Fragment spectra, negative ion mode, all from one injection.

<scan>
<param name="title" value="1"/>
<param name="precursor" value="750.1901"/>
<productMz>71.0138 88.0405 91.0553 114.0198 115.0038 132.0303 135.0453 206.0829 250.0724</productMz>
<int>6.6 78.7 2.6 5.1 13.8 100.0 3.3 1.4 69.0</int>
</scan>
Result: Tentative formulas, best first: C33H36NO19-, score 0.29; C44H33NO9P-, score 0.09. Low-mass fragments fit 115.0038 C4H3O4-, 114.0198 C4H4NO3-, 88.0405 C3H6NO2-, 71.0138 C3H3O2-. Collision energy 27.5.

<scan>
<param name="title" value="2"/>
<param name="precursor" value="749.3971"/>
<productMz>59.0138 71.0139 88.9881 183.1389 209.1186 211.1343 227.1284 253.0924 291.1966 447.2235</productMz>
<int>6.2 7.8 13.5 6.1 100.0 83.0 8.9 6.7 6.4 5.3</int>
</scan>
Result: Ion formula probably C36H61O16-. Collision energy 27.5.
Peak formulas, by exact mass: 447.2235: C21H35O10-; 291.1966: C18H27O3-; 253.0924: C9H17O8-; 227.1284: C12H19O4-; 211.1343: C12H19O3-; 209.1186: C12H17O3-; 183.1389: C11H19O2-; 88.9881: C2HO4-; 71.0139: C3H3O2-; 59.0138: C2H3O2-

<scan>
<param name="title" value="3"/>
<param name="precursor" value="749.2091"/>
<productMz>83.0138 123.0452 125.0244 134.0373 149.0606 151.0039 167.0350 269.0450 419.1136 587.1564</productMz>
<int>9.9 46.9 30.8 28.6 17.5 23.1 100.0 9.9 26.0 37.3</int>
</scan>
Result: Ion formula probably C38H37O16-. Collision energy 27.5.
Peak formulas, by exact mass: 587.1564: C32H27O11- loss of C6H10O5; 419.1136: C24H19O7-; 269.0450: C15H9O5-; 167.0350: C8H7O4-; 149.0606: C9H9O2-; 134.0373: C8H6O2-•; 125.0244: C6H5O3-; 123.0452: C7H7O2-; 83.0138: C4H3O2-

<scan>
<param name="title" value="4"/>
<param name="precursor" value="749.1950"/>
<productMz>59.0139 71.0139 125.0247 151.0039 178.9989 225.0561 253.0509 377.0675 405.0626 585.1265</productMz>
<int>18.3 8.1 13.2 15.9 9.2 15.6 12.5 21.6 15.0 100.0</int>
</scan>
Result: Tentative formulas, best first: C34H37O19-, score 0.67. If right, neutral C34H38O19, [M-H]-. Under C34H37O19-: fragments: 585.1265 C28H25O14-, 405.0626 C22H13O8-, 377.0675 C21H13O7-, 253.0509 C15H9O4-, 225.0561 C14H9O3-, 125.0247 C6H5O3-, 71.0139 C3H3O2-, 59.0139 C2H3O2-. Collision energy 27.5.

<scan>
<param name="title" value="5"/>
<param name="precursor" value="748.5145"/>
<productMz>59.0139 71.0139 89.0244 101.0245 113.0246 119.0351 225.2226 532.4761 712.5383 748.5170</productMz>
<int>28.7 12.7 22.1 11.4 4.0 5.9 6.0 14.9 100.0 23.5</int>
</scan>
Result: Tentatively the lipid HexCer 34:2;O3 (C40H75NO9, [M+Cl]-). Collision energy 27.5.
Peak formulas, by exact mass: 748.5170: C40H75ClNO9- (precursor); 712.5383: C40H74NO9- loss of HCl; 532.4761: C34H62NO3-; 225.2226: C15H29O-; 119.0351: C4H7O4-; 113.0246: C5H5O3-; 101.0245: C4H5O3-; 89.0244: C3H5O3-; 71.0139: C3H3O2-; 59.0139: C2H3O2-

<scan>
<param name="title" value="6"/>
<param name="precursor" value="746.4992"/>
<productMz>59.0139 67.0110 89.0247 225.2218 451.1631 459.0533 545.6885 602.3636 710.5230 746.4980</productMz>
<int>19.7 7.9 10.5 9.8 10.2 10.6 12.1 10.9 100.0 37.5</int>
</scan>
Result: Neutral losses: HCl to 710.5230. Low-mass fragments fit 89.0247 C3H5O3-, 59.0139 C2H3O2-. Collision energy 27.5.

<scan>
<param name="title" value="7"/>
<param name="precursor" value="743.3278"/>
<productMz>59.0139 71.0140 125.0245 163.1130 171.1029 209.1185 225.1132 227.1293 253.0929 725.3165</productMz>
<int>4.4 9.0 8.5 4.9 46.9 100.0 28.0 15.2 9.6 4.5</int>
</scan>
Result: Tentative formulas, best first: C39H51O14-, score 0.83. If right, neutral C39H52O14, [M-H]-. Under C39H51O14-: peaks explained: 725.3165 C39H49O13-, 253.0929 C9H17O8-, 227.1293 C12H19O4-, 225.1132 C12H17O4-, 209.1185 C12H17O3-, 171.1029 C9H15O3-, 163.1130 C11H15O-, 125.0245 C6H5O3-, 71.0140 C3H3O2-, 59.0139 C2H3O2-. Collision energy 27.5.

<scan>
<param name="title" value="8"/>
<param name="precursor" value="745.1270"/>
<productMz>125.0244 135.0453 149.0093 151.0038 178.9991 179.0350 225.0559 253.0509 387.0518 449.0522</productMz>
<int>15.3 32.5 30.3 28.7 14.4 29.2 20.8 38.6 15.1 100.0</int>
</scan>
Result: Tentative formulas, best first: C33H29O20-, score 0.56; C44H26O10P-, score 0.11. If right, neutral C33H30O20, [M-H]-. Under C33H29O20-: assigned ions: 449.0522 C23H13O10-, 253.0509 C15H9O4-, 225.0559 C14H9O3-, 179.0350 C9H7O4-, 149.0093 C4H5O6-, 135.0453 C8H7O2-, 125.0244 C6H5O3-. Collision energy 27.5.

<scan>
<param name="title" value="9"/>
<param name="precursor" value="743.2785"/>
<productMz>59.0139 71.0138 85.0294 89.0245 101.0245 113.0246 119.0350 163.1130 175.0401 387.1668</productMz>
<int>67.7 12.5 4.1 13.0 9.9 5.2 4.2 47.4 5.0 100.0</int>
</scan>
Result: Ion formula probably C34H47O18-. Collision energy 27.5.
Peak formulas, by exact mass: 387.1668: C18H27O9-; 175.0401: C10H7O3-; 163.1130: C11H15O-; 119.0350: C4H7O4-; 113.0246: C5H5O3-; 101.0245: C4H5O3-; 89.0245: C3H5O3-; 85.0294: C4H5O2-; 71.0138: C3H3O2-; 59.0139: C2H3O2-

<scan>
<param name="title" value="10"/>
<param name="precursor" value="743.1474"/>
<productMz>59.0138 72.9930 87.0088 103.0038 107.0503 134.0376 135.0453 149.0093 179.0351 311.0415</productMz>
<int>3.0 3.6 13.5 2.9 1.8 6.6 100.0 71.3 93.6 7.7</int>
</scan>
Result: Tentative formulas, best first: C34H31O19-, score 0.88. If right, neutral C34H32O19, [M-H]-. Under C34H31O19-: fragments: 311.0415 C13H11O9-, 179.0351 C9H7O4-, 149.0093 C4H5O6-, 135.0453 C8H7O2-, 87.0088 C3H3O3-. Collision energy 27.5.

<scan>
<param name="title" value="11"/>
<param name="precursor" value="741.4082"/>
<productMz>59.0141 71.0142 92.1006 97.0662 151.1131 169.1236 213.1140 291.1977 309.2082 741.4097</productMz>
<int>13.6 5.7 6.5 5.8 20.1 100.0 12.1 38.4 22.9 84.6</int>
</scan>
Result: C38H61O14-; most likely C38H62O14 as [M-H]-. No structure assigned. Collision energy 27.5.
Peak formulas, by exact mass: 741.4097: C38H61O14- (precursor); 309.2082: C18H29O4-; 291.1977: C18H27O3-; 213.1140: C11H17O4-; 169.1236: C10H17O2-; 151.1131: C10H15O-; 97.0662: C6H9O-; 71.0142: C3H3O2-; 59.0141: C2H3O2-

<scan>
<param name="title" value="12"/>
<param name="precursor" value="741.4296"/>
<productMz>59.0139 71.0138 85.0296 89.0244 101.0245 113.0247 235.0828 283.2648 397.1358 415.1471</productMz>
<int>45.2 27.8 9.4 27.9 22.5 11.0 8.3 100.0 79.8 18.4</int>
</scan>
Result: Low-mass fragments fit 113.0247 C5H5O3-, 101.0245 C4H5O3-, 89.0244 C3H5O3-, 85.0296 C4H5O2-, 71.0138 C3H3O2-, 59.0139 C2H3O2-. Commonly read as 89.0244 (lactate), though other structures fit. Collision energy 27.5.

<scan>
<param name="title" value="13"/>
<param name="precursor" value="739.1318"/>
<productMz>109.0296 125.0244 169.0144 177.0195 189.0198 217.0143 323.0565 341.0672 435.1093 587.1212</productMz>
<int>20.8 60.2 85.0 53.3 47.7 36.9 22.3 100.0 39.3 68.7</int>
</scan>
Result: Ion formula probably C38H27O16-. Collision energy 27.5.
Peak formulas, by exact mass: 587.1212: C31H23O12- loss of C7H4O4; 435.1093: C24H19O8-; 341.0672: C18H13O7-; 323.0565: C18H11O6-; 177.0195: C9H5O4-; 169.0144: C7H5O5-; 125.0244: C6H5O3-; 109.0296: C6H5O2-

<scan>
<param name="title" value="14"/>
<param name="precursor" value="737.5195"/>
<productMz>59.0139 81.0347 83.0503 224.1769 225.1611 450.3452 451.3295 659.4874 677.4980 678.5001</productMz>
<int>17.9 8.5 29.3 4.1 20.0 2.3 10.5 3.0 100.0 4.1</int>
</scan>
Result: Neutral losses: C2H4O2 to 677.4980. Low-mass fragments fit 83.0503 C5H7O-, 81.0347 C5H5O-, 59.0139 C2H3O2-. Collision energy 27.5.

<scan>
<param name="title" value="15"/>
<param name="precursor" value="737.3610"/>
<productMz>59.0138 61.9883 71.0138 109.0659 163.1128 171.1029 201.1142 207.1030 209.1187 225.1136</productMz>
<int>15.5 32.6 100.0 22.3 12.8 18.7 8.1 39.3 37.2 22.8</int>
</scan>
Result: Tentative formulas, best first: C34H57O17-, score 0.86. Under C34H57O17-: main product ions: 225.1136 C12H17O4-, 209.1187 C12H17O3-, 207.1030 C12H15O3-, 201.1142 C10H17O4-, 171.1029 C9H15O3-, 163.1128 C11H15O-, 109.0659 C7H9O-, 71.0138 C3H3O2-, 59.0138 C2H3O2-. Collision energy 27.5.

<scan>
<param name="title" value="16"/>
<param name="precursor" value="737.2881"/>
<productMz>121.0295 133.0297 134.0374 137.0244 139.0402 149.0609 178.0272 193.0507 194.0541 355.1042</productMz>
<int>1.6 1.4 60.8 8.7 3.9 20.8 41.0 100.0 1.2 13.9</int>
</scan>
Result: Tentative formulas, best first: C32H49O19-, score 0.82. If right, neutral C32H50O19, [M-H]-. Under C32H49O19-: fragment formulas: 355.1042 C16H19O9-, 193.0507 C10H9O4-, 149.0609 C9H9O2-, 137.0244 C7H5O3-. Collision energy 27.5.

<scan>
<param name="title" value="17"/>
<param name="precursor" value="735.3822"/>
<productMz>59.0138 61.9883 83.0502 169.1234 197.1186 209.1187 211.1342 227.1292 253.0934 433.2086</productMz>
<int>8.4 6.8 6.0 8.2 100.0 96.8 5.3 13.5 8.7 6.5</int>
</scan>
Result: Tentative formulas, best first: C35H59O16-, score 0.64. Under C35H59O16-: peaks explained: 433.2086 C20H33O10-, 253.0934 C9H17O8-, 227.1292 C12H19O4-, 211.1342 C12H19O3-, 209.1187 C12H17O3-, 197.1186 C11H17O3-, 169.1234 C10H17O2-, 83.0502 C5H7O-, 59.0138 C2H3O2-. Collision energy 27.5.

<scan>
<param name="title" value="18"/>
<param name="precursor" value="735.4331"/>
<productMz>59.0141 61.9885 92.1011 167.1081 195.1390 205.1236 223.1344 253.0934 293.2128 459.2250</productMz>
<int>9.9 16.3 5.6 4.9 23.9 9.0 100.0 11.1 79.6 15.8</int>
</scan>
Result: Ion formula probably C40H63O12-. Collision energy 27.5.
Peak formulas, by exact mass: 459.2250: C22H35O10-; 293.2128: C18H29O3-; 253.0934: C9H17O8-; 223.1344: C13H19O3-; 205.1236: C13H17O2-; 195.1390: C12H19O2-; 167.1081: C10H15O2-; 59.0141: C2H3O2-

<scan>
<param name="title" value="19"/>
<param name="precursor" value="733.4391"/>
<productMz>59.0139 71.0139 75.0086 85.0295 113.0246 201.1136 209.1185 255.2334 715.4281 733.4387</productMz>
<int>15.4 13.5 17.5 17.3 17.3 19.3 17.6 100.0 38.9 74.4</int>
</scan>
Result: C37H65O14-; most likely C37H66O14 as [M-H]-. No structure assigned. Collision energy 27.5.
Peak formulas, by exact mass: 733.4387: C37H65O14- (precursor); 715.4281: C37H63O13- loss of H2O; 255.2334: C16H31O2-; 209.1185: C12H17O3-; 201.1136: C10H17O4-; 113.0246: C5H5O3-; 85.0295: C4H5O2-; 75.0086: C2H3O3-; 71.0139: C3H3O2-; 59.0139: C2H3O2-

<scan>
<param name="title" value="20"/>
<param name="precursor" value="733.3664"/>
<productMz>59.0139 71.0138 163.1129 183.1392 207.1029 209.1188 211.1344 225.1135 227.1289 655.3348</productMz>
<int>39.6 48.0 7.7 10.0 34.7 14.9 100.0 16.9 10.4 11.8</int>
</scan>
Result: Tentative formulas, best first: C35H57O16-, score 0.75. Under C35H57O16-: fragment formulas: 655.3348 C33H51O13-, 227.1289 C12H19O4-, 225.1135 C12H17O4-, 211.1344 C12H19O3-, 209.1188 C12H17O3-, 207.1029 C12H15O3-, 183.1392 C11H19O2-, 163.1129 C11H15O-, 71.0138 C3H3O2-, 59.0139 C2H3O2-. Collision energy 27.5.

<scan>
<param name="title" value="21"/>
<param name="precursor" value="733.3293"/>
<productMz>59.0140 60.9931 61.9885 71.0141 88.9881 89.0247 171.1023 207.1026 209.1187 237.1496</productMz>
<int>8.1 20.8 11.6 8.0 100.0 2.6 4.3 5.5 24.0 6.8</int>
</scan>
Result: Tentative formulas, best first: C34H53O17-, score 0.90. Under C34H53O17-: main product ions: 237.1496 C14H21O3-, 209.1187 C12H17O3-, 207.1026 C12H15O3-, 171.1023 C9H15O3-, 88.9881 C2HO4-, 71.0141 C3H3O2-, 60.9931 CHO3-, 59.0140 C2H3O2-. Collision energy 27.5.

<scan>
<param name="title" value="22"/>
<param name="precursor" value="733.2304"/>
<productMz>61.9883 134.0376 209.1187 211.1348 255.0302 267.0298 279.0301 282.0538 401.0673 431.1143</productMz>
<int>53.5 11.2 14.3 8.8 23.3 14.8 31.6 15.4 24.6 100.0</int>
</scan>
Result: Tentative formulas, best first: C30H41N2O19-, score 0.32. Collision energy 27.5.

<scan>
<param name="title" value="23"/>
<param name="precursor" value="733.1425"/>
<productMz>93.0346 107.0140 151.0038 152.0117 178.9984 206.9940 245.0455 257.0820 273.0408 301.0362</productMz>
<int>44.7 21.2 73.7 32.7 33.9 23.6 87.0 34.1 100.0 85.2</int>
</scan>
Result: Ion formula probably C36H29O17-. Collision energy 27.5.
Peak formulas, by exact mass: 301.0362: C15H9O7-; 273.0408: C14H9O6-; 257.0820: C15H13O4-; 245.0455: C13H9O5-; 152.0117: C7H4O4-•; 93.0346: C6H5O-

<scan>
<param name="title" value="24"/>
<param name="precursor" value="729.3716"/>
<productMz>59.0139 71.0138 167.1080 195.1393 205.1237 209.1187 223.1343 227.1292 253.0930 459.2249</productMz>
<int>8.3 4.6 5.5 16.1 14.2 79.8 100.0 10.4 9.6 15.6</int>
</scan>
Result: Tentative formulas, best first: C36H57O15-, score 0.54. If right, neutral C36H58O15, [M-H]-. Under C36H57O15-: assigned ions: 459.2249 C22H35O10-, 253.0930 C9H17O8-, 227.1292 C12H19O4-, 223.1343 C13H19O3-, 209.1187 C12H17O3-, 205.1237 C13H17O2-, 195.1393 C12H19O2-, 167.1080 C10H15O2-, 71.0138 C3H3O2-, 59.0139 C2H3O2-. Collision energy 27.5.

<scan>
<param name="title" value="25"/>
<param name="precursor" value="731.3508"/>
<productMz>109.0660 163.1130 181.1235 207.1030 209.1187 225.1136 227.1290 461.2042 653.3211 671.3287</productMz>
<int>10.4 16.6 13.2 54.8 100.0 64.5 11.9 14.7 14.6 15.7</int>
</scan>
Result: Tentative formulas, best first: C35H55O16-, score 0.63. Under C35H55O16-: main product ions: 671.3287 C33H51O14-, 653.3211 C33H49O13-, 461.2042 C21H33O11-, 227.1290 C12H19O4-, 225.1136 C12H17O4-, 209.1187 C12H17O3-, 207.1030 C12H15O3-, 181.1235 C11H17O2-, 163.1130 C11H15O-, 109.0660 C7H9O-. Neutral losses: C2H4O2 to 671.3287. Collision energy 27.5.

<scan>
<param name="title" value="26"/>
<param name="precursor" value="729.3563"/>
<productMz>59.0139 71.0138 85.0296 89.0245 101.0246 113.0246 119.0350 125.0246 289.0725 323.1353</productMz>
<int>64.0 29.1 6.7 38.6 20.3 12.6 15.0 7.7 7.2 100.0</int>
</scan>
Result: Tentative formulas, best first: C32H57O18-, score 0.77. Under C32H57O18-: fragments: 323.1353 C13H23O9-, 289.0725 C15H13O6-, 125.0246 C6H5O3-, 119.0350 C4H7O4-, 113.0246 C5H5O3-, 101.0246 C4H5O3-, 89.0245 C3H5O3-, 85.0296 C4H5O2-, 71.0138 C3H3O2-, 59.0139 C2H3O2-. Collision energy 27.5.

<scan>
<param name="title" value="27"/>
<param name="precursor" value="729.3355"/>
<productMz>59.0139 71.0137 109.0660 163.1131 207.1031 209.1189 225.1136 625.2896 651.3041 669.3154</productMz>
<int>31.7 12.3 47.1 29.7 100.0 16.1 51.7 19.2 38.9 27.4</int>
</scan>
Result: Ion formula probably C35H53O16-. Collision energy 27.5.
Peak formulas, by exact mass: 669.3154: C33H49O14- loss of C2H4O2; 651.3041: C33H47O13- loss of C2H6O3; 625.2896: C31H45O13- loss of C4H8O3; 225.1136: C12H17O4-; 209.1189: C12H17O3-; 207.1031: C12H15O3-; 163.1131: C11H15O-; 109.0660: C7H9O-; 71.0137: C3H3O2-; 59.0139: C2H3O2-

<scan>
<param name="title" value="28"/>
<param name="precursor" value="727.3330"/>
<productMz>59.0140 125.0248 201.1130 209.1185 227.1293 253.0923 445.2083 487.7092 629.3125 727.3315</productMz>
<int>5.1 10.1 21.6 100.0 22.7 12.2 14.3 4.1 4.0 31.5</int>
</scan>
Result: Tentative formulas, best first: C39H51O13-, score 0.70. If right, neutral C39H52O13, [M-H]-. Under C39H51O13-: peaks explained: 629.3125 C38H45O8-, 445.2083 C21H33O10-, 253.0923 C9H17O8-, 227.1293 C12H19O4-, 209.1185 C12H17O3-, 201.1130 C10H17O4-, 125.0248 C6H5O3-, 59.0140 C2H3O2-. Collision energy 27.5.

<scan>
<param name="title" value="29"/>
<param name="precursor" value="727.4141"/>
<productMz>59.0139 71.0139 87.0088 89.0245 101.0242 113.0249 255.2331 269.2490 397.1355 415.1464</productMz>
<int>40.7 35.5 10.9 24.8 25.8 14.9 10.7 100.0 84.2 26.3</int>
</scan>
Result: Ion formula probably C34H63O16-. Collision energy 27.5.
Peak formulas, by exact mass: 415.1464: C15H27O13-; 397.1355: C15H25O12-; 269.2490: C17H33O2-; 255.2331: C16H31O2-; 113.0249: C5H5O3-; 101.0242: C4H5O3-; 89.0245: C3H5O3-; 87.0088: C3H3O3-; 71.0139: C3H3O2-; 59.0139: C2H3O2-

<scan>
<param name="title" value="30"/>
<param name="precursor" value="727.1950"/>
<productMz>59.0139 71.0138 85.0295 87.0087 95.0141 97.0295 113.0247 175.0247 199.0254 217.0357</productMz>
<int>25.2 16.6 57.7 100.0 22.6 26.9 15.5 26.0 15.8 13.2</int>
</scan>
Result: C28H39O22-; most likely C28H40O22 as [M-H]-. No structure assigned. Collision energy 27.5.
Peak formulas, by exact mass: 217.0357: C8H9O7-; 199.0254: C8H7O6-; 175.0247: C6H7O6-; 113.0247: C5H5O3-; 97.0295: C5H5O2-; 95.0141: C5H3O2-; 87.0087: C3H3O3-; 85.0295: C4H5O2-; 71.0138: C3H3O2-; 59.0139: C2H3O2-

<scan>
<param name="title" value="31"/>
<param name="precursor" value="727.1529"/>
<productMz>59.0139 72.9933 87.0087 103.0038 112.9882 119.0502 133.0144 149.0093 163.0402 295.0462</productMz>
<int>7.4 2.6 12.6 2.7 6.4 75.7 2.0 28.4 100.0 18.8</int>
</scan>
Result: Tentative formulas, best first: C34H31O18-, score 0.62; C31H35O18S-, score 0.10. If right, neutral C34H32O18, [M-H]-. Under C34H31O18-: main product ions: 295.0462 C13H11O8-, 163.0402 C9H7O3-, 149.0093 C4H5O6-, 119.0502 C8H7O-, 112.9882 C4HO4-, 87.0087 C3H3O3-, 59.0139 C2H3O2-. Collision energy 27.5.

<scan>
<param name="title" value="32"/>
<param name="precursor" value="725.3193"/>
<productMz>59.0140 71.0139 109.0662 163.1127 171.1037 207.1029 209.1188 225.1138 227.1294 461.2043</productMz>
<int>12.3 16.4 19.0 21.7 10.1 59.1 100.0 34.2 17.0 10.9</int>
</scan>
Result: Low-mass fragments fit 109.0662 C7H9O-, 71.0139 C3H3O2-, 59.0140 C2H3O2-. Collision energy 27.5.

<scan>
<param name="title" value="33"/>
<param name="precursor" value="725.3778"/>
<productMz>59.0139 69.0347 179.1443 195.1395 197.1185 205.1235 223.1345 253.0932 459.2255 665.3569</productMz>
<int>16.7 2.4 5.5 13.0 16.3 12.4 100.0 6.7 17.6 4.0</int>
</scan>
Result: Tentative formulas, best first: C37H57O14-, score 0.18. Low-mass fragments fit 59.0139 C2H3O2-. Collision energy 27.5.

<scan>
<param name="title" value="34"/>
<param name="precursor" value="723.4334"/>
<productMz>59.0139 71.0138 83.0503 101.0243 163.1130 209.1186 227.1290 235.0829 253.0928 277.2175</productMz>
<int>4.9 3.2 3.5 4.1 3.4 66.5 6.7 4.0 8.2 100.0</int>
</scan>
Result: Tentative formulas, best first: C39H63O12-, score 0.72. If right, neutral C39H64O12, [M-H]-. Under C39H63O12-: peaks explained: 277.2175 C18H29O2-, 253.0928 C9H17O8-, 235.0829 C9H15O7-, 227.1290 C12H19O4-, 209.1186 C12H17O3-, 101.0243 C4H5O3-, 59.0139 C2H3O2-. Collision energy 27.5.

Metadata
Species named by the depositors: Cercis glabra
Mass spectrometer: Q Exactive
Title: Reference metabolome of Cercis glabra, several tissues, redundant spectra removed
